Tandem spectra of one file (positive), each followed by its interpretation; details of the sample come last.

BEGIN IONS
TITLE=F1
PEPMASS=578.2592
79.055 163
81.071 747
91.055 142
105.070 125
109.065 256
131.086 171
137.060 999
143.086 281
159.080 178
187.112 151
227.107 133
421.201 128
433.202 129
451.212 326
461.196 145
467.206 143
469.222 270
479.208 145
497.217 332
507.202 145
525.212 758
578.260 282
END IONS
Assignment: Assigned ions: 525.212 C29H33O9+, 497.217 C28H33O8+, 137.060 C8H9O2+, 81.071 C6H9+. Best ion formula, uncertain: C29H40NO11+. Estimated probability 0.84. CE 27.5.

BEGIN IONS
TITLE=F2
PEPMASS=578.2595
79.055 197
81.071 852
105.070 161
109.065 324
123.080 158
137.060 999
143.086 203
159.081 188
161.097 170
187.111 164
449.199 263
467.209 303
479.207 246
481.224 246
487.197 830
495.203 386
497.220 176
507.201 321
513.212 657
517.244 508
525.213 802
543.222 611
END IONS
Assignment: Best ion formula, uncertain: C29H40NO11+. Estimated probability 0.86. CE 27.5.

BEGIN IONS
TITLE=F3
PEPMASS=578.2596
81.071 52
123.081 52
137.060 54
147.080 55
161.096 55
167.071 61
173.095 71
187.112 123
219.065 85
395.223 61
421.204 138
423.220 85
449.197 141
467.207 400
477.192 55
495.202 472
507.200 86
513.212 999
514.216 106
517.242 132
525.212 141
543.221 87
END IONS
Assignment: Fragments: 525.212 C29H33O9+, 517.242 C28H37O9+, 513.212 C28H33O9+, 495.202 C28H31O8+, 467.207 C27H31O7+, 449.197 C27H29O6+. Best ion formula, uncertain: C29H40NO11+. Estimated probability 0.84. CE 27.5.

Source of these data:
Study organism: Schisandra chinensis
Instrument: Q Exactive
Dataset: Reference metabolome of Schisandra chinensis, several tissues, redundant spectra removed
